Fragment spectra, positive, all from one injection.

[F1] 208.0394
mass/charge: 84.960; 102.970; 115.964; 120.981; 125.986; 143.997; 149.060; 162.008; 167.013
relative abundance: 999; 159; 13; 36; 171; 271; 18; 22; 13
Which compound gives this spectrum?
Probably not a sample metabolite as such: calcium adduct ion, CaC7H10N3O2+. Estimated probability 0.80. Retention time: 6.1 min.

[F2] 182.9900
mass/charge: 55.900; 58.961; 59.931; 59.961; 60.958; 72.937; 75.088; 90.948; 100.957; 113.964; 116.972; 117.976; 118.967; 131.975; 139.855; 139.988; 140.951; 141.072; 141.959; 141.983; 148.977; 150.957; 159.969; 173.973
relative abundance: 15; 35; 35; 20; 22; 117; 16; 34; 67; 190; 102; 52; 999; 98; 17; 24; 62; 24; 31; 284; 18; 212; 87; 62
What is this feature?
Reads as inorganic or metal-containing ion. Estimated probability 0.80. Retention time: 5.9 min.

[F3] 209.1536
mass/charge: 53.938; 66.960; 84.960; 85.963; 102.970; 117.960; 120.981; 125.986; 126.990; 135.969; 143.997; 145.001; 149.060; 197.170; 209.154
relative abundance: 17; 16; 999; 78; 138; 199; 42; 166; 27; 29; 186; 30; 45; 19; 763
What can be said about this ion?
Composition C13H21O2+; not identified further. This scan alone may not settle the call. Some main peaks are unassigned, so the spectrum may be mixed. Retention time: 6.2 min.

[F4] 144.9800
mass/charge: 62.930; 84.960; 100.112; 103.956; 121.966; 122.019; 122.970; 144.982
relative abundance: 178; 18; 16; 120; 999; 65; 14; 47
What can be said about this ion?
Reads as inorganic or metal-containing ion. Estimated probability 0.80. Retention time: 6.4 min.

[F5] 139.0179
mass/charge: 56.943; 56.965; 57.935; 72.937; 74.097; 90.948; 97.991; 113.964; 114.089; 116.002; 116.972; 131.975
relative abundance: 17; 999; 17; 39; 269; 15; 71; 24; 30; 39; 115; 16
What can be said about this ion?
Reads as inorganic or metal-containing ion. Estimated probability 0.80. Retention time: 6.0 min.

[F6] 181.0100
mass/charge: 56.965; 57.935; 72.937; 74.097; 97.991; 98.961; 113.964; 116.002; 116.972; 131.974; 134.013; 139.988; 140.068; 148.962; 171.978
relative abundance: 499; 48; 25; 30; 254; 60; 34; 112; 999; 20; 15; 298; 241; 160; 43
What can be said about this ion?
Reads as inorganic or metal-containing ion. Estimated probability 0.80. Retention time: 6.5 min.

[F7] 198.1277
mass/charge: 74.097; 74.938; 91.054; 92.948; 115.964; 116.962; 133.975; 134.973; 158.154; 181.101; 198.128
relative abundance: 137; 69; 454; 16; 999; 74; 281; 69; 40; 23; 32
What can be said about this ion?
Composition C14H16N+; not identified further. Some main peaks are unassigned, so the spectrum may be mixed. Retention time: 6.4 min.

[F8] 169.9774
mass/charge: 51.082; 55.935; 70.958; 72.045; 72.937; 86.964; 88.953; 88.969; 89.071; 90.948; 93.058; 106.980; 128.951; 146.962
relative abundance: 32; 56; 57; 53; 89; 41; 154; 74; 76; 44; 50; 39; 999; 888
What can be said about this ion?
Reads as inorganic or metal-containing ion. Estimated probability 0.80. Retention time: 6.4 min.

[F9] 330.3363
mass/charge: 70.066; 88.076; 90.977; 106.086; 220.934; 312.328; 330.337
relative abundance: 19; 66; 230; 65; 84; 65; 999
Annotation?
Composition C20H44NO2+; not identified further. Retention time: 6.3 min.

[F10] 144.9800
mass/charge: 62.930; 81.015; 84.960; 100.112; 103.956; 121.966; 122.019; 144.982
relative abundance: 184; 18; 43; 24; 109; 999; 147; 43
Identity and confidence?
Reads as inorganic or metal-containing ion. Estimated probability 0.80. Retention time: 5.9 min.

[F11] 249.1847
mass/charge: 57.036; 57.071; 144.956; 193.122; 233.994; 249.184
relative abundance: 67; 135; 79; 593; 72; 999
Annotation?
Tentatively 3',5'-Bis(tert-butyl)-4'-hydroxyacetophenone, CC(=O)c1cc(C(C)(C)C)c(O)c(C(C)(C)C)c1 (C16H24O2, [M+H]+). Estimated probability 0.52. Retention time: 6.3 min.
Ranked candidates for C16H24O2 [M+H]+: 52% 3',5'-Bis(tert-butyl)-4'-hydroxyacetophenone, CC(=O)c1cc(C(C)(C)C)c(O)c(C(C)(C)C)c1; 10% 4-tert-butyl-2,2,6,7-tetramethyl-3H-1-benzofuran-5-ol, Cc1c(C)c2c(c(C(C)(C)C)c1O)CC(C)(C)O2; 5% 1-(4-butoxyphenyl)-2-methylpentan-1-one, CCCCOc1ccc(C(=O)C(C)CCC)cc1; 33% not listed
Assigned peaks: m/z 249.184 C16H25O2+ precursor; m/z 193.122 C12H17O2+ (C4H8 lost); m/z 57.071 C4H9+ (C12H16O2 lost)

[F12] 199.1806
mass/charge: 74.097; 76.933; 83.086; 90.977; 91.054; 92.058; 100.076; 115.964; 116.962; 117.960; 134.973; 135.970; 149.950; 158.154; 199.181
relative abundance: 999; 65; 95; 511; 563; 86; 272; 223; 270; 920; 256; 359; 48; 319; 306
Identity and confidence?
Composition C11H23N2O+; not identified further. Some main peaks are unassigned, so the spectrum may be mixed. Retention time: 6.5 min.

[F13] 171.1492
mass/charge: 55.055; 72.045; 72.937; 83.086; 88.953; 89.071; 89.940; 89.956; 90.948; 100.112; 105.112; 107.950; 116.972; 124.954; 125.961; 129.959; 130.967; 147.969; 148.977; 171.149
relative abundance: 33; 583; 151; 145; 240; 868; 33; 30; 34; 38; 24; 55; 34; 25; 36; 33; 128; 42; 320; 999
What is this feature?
Tentatively 3-Cyclohexyl-1,1-dimethylurea, CN(C)C(=O)NC1CCCCC1 (C9H18N2O, [M+H]+). Estimated probability 0.58. Retention time: 6.5 min.
Ranked candidates for C9H18N2O [M+H]+: 58% 3-Cyclohexyl-1,1-dimethylurea, CN(C)C(=O)NC1CCCCC1; 42% not listed
Assigned peaks: m/z 171.149 C9H19N2O+ precursor; m/z 100.112 C6H14N+ (C3H5NO lost); m/z 89.071 C3H9N2O+ (C6H10 lost); m/z 83.086 C6H11+ (C3H8N2O lost); m/z 72.045 C3H6NO+ (C6H13N lost)

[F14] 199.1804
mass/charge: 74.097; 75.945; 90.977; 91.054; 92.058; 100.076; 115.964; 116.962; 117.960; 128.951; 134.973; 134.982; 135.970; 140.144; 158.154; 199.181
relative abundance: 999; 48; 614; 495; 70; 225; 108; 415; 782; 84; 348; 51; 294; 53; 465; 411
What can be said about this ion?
Composition C11H23N2O+; not identified further. Retention time: 6.0 min.

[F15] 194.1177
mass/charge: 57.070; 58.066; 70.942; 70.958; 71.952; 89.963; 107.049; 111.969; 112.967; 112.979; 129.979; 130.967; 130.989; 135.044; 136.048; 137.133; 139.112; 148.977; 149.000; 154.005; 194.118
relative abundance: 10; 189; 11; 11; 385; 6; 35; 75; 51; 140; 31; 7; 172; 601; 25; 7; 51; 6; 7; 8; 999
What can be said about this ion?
C11H16NO2+; most likely C11H16NO2 as [M]+. No structure assigned. Estimated probability 0.81. Retention time: 6.1 min.
Ranked candidates for C11H16NO2 [M]+: 48% (4-carboxyphenyl)methyl-trimethylazanium, C[N+](C)(C)Cc1ccc(C(=O)O)cc1; 3% (3-carboxyphenyl)methyl-trimethylazanium, C[N+](C)(C)Cc1cccc(C(=O)O)c1; 49% not listed
Assigned peaks: m/z 194.118 C11H16NO2+ precursor; m/z 139.112 C9H15O+ (C2HNO lost); m/z 135.044 C8H7O2+ (C3H9N lost); m/z 107.049 C7H7O+ (C4H9NO lost); m/z 58.066 C3H8N+ (C8H8O2 lost)

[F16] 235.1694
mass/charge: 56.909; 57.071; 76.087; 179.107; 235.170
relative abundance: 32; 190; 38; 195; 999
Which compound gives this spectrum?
Tentatively 3,5-Ditert-butyl-4-hydroxybenzaldehyde, CC(C)(C)c1cc(C=O)cc(C(C)(C)C)c1O or a related isomer (C15H22O2, [M+H]+). Estimated probability 0.53. Retention time: 6.3 min.
Ranked candidates for C15H22O2 [M+H]+: 43% 3,5-Ditert-butyl-4-hydroxybenzaldehyde, CC(C)(C)c1cc(C=O)cc(C(C)(C)C)c1O; 10% 3,5-Di-tert-butylsalicylaldehyde, CC(C)(C)c1cc(C=O)c(O)c(C(C)(C)C)c1; 47% not listed
Assigned peaks: m/z 235.170 C15H23O2+ precursor; m/z 179.107 C11H15O2+ (C4H8 lost); m/z 57.071 C4H9+ (C11H14O2 lost)

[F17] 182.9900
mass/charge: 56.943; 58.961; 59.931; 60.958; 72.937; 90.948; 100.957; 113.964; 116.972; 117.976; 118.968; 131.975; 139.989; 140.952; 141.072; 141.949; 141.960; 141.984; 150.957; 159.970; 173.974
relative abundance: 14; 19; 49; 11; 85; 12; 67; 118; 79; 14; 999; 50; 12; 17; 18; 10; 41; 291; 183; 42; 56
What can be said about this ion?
Reads as inorganic or metal-containing ion. Estimated probability 0.80. Retention time: 6.4 min.

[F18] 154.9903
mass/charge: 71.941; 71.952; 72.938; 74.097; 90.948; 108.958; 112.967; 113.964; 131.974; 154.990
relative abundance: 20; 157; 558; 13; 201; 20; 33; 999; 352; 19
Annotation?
Reads as inorganic or metal-containing ion. Estimated probability 0.80. Retention time: 6.4 min.

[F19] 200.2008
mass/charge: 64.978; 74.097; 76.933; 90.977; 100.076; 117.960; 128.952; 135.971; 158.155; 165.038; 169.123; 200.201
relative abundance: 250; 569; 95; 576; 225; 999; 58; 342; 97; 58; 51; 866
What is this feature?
C12H26NO+; most likely C12H25NO as [M+H]+. No structure assigned. Some main peaks are unassigned, so the spectrum may be mixed. Retention time: 6.0 min.

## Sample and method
Acquired on: Q Exactive
This injection: run type: blank
Study: ONR Primary - Rat - fecal
Accession: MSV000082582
